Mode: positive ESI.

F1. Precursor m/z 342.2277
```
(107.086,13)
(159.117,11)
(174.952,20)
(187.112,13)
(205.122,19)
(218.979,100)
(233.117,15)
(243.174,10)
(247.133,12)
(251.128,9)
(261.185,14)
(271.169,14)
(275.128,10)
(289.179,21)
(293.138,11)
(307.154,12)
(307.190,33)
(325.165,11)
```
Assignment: Ion C18H32NO5+, likely [M+NH4]+ of C18H28O5; structure open. Some main peaks are unassigned, so the spectrum may be mixed. tR 7.9 min.

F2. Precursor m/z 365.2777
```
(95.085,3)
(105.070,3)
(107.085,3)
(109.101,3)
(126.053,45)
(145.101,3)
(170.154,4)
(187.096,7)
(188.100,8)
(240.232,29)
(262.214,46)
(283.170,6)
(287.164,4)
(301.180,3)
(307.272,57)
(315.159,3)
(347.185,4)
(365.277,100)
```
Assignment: [M+Na]+ of C19H38N2O3; probably Lauramidopropyl betaine, CCCCCCCCCCCC(=O)NCCC[N+](C)(C)CC(=O)[O-] or a near isomer. Class: Carboxylic acids and derivatives. tR 8.6 min.
Structure candidates for C19H38N2O3 [M+Na]+, most likely first: Lauramidopropyl betaine, CCCCCCCCCCCC(=O)NCCC[N+](C)(C)CC(=O)[O-]: 89%; something else: 11%
Assigned peaks: 95.085 C7H11+; 105.070 C8H9+; 107.085 C8H11+; 109.101 C8H13+; 126.053 C4H9NNaO2+; 145.101 C11H13+; 170.154 C10H20NO+; 240.232 C15H30NO+; 262.214 C15H29NNaO+; 307.272 C17H36N2NaO+ (loss of C2H2O2); 365.277 C19H38N2NaO3+ (precursor)

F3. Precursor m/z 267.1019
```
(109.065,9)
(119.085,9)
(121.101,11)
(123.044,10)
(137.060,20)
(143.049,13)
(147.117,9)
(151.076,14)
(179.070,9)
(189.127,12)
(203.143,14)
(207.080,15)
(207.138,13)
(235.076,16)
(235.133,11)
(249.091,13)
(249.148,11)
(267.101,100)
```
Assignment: Ion formula probably C17H15O3+. tR 8.7 min.

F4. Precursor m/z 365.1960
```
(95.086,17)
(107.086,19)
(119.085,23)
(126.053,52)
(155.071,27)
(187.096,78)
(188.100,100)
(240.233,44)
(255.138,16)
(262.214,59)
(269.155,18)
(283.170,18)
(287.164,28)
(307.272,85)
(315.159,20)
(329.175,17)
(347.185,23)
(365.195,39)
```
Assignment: Ion C20H29O6+, likely [M+H]+ of C20H28O6; structure open. A better scan would help confirm this. tR 8.5 min.
Assigned peaks: 95.086 C7H11+; 107.086 C8H11+; 119.085 C9H11+; 155.071 C8H11O3+; 187.096 C9H15O4+; 255.138 C17H19O2+; 283.170 C19H23O2+ (loss of CH6O4); 287.164 C18H23O3+ (loss of C2H6O3); 315.159 C19H23O4+ (loss of CH6O2); 329.175 C20H25O4+ (loss of 2 H2O); 347.185 C20H27O5+ (loss of H2O); 365.195 C20H29O6+ (precursor)

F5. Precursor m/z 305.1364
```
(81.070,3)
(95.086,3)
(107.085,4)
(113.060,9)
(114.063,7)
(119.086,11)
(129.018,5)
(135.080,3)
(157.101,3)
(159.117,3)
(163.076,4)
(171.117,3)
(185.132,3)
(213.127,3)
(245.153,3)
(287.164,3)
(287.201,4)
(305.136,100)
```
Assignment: Ion formula probably C15H22NaO5+. tR 8.6 min.
Assigned peaks: 81.070 C6H9+; 95.086 C7H11+; 107.085 C8H11+; 113.060 C6H9O2+; 119.086 C9H11+; 129.018 C5H5O4+; 135.080 C9H11O+; 157.101 C12H13+; 159.117 C12H15+; 163.076 C10H11O2+; 171.117 C13H15+; 185.132 C14H17+; 213.127 C15H17O+ (loss of H5NaO4); 305.136 C15H22NaO5+ (precursor)

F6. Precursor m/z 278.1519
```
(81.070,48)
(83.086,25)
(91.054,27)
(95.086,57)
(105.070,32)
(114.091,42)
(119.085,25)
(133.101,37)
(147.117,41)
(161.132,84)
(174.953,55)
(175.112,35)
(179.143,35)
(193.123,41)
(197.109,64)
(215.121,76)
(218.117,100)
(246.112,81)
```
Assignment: Ion formula probably C14H25KNO2+. Another ion of the same compound would help confirm this. tR 8.1 min.
Assigned peaks: 81.070 C6H9+; 83.086 C6H11+; 91.054 C7H7+; 95.086 C7H11+; 105.070 C8H9+; 114.091 C6H12NO+; 119.085 C9H11+; 133.101 C10H13+; 147.117 C11H15+; 161.132 C12H17+; 175.112 C12H15O+; 179.143 C12H19O+ (loss of C2H6KNO); 193.123 C12H17O2+ (loss of C2H8KN)

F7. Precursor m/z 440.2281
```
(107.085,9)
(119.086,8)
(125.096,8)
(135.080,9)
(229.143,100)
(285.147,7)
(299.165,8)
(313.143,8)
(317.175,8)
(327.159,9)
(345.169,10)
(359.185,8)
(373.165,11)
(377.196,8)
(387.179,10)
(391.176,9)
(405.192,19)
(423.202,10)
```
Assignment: Ion C22H34NO8+, likely [M+NH4]+ of C22H30O8; structure open. tR 7.8 min.
Assigned peaks: 107.085 C8H11+; 119.086 C9H11+; 125.096 C8H13O+; 135.080 C9H11O+; 229.143 C12H21O4+; 299.165 C19H23O3+; 313.143 C19H21O4+; 317.175 C19H25O4+; 327.159 C20H23O4+; 345.169 C20H25O5+ (loss of C2H9NO3); 359.185 C21H27O5+ (loss of CH7NO3); 373.165 C21H25O6+ (loss of CH9NO2); 377.196 C21H29O6+ (loss of CH5NO2); 391.176 C21H27O7+ (loss of CH7NO); 405.192 C22H29O7+ (loss of H2O + NH3); 423.202 C22H31O8+ (loss of NH3)

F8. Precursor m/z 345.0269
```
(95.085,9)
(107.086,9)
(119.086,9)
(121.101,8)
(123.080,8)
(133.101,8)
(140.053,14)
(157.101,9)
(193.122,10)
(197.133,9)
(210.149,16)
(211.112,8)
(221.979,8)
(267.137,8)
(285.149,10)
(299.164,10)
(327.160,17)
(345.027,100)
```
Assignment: Ion C13H16Cl2NaO5+, likely [M+Na]+ of C13H16Cl2O5; structure open. Class: Benzene and substituted derivatives. Another ion of the same compound would help confirm this. tR 8.0 min.
Assigned peaks: 95.085 C7H11+; 107.086 C8H11+; 119.086 C9H11+; 121.101 C9H13+; 123.080 C8H11O+; 133.101 C10H13+; 157.101 C12H13+; 345.027 C13H16Cl2NaO5+ (precursor)

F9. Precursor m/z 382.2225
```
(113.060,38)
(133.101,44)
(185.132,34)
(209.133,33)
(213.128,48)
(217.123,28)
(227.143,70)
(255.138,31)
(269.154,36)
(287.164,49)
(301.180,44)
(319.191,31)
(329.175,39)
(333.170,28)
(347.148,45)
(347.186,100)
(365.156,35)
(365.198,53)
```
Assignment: Mass differences fit H2O + NH3 to 347.186. Small ions: 133.101 C10H13+, 113.060 C6H9O2+. tR 8.0 min.

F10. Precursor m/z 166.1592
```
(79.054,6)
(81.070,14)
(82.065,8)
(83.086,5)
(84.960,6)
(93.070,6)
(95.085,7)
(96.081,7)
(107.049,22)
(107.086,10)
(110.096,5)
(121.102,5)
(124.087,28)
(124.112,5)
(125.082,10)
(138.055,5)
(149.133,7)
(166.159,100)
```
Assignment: Ion formula probably C11H20N+. Possibly formed in the source. tR 8.3 min.

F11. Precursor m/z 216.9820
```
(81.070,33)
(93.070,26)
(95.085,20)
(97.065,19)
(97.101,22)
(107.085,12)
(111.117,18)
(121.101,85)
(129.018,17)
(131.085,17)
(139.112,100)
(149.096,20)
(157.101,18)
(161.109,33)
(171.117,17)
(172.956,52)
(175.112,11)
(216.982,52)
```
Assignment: Small ions: 129.018 C5H5O4+. tR 8.0 min.

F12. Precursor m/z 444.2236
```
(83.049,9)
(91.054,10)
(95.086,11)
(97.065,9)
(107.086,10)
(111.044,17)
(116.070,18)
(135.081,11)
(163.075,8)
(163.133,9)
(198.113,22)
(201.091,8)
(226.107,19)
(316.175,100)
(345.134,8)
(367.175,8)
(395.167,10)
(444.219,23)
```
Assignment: Candidate ion formulas, none certain: C21H34NO9+, score 0.75. Under C21H34NO9+: peaks explained: 367.175 C19H27O7+, 345.134 C19H21O6+, 316.175 C15H26NO6+, 226.107 C11H16NO4+, 201.091 C13H13O2+, 198.113 C10H16NO3+, 163.133 C8H19O3+, 163.075 C10H11O2+, 135.081 C9H11O+, 111.044 C6H7O2+, 107.086 C8H11+, 97.065 C6H9O+, 95.086 C7H11+, 91.054 C7H7+, 83.049 C5H7O+. tR 8.7 min.

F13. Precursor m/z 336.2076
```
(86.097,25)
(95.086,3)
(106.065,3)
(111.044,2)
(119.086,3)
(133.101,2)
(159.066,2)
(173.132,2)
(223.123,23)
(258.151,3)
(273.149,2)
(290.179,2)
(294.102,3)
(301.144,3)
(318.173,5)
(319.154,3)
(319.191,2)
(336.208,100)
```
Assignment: Ion formula probably C21H26N3O+. tR 7.8 min.
Structure candidates for C21H25N3O [M+H]+, most likely first: 2-[(9-ethylcarbazol-2-yl)amino]-1-piperidin-1-ylethanone, CCn1c2ccccc2c2ccc(NCC(=O)N3CCCCC3)cc21: 13%; something else: 87%
Assigned peaks: 86.097 C5H12N+; 95.086 C7H11+; 106.065 C7H8N+; 119.086 C9H11+; 133.101 C10H13+; 173.132 C13H17+; 223.123 C15H15N2+; 318.173 C21H22N2O+•; 336.208 C21H26N3O+ (precursor)

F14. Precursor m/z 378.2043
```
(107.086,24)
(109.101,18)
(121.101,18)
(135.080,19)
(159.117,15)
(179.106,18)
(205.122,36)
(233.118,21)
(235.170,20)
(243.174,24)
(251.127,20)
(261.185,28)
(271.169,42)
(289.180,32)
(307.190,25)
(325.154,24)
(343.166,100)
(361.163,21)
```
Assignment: Ion formula probably C18H33ClNO5+. tR 8.5 min.
Assigned peaks: 107.086 C8H11+; 109.101 C8H13+; 121.101 C9H13+; 135.080 C9H11O+; 159.117 C12H15+; 179.106 C11H15O2+; 205.122 C13H17O2+; 235.170 C15H23O2+; 243.174 C17H23O+; 261.185 C17H25O2+

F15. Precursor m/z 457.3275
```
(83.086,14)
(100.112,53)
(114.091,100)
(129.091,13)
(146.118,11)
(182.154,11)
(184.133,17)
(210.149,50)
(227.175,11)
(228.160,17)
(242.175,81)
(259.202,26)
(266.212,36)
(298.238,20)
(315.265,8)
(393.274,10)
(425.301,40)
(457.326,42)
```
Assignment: [M+H]+ of C24H44N2O6; a weak lead is COC(=O)CCCCCCC(=O)NCCCCCCNC(=O)CCCCCCC(=O)OC or something close to it. Class: Fatty Acyls. tR 8.7 min.
Assigned peaks: 83.086 C6H11+; 100.112 C6H14N+; 114.091 C6H12NO+; 129.091 C7H13O2+; 146.118 C7H16NO2+; 182.154 C11H20NO+; 184.133 C10H18NO2+; 210.149 C12H20NO2+; 227.175 C12H23N2O2+; 228.160 C12H22NO3+; 242.175 C13H24NO3+; 259.202 C13H27N2O3+; 266.212 C16H28NO2+; 298.238 C17H32NO3+; 315.265 C17H35N2O3+; 393.274 C22H37N2O4+ (loss of C2H8O2); 425.301 C23H41N2O5+ (loss of CH4O); 457.326 C24H45N2O6+ (precursor)

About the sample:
Source given for the study: environmental samples
MS platform: Q Exactive
Preparation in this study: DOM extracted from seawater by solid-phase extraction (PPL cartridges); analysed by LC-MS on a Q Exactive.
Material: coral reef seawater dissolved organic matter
Setting: coral reef
Extract: solid-phase extraction (PPL)
Method: Q Exactive LC-MS
Dataset: DOM - Curacao Coral Reef
Repository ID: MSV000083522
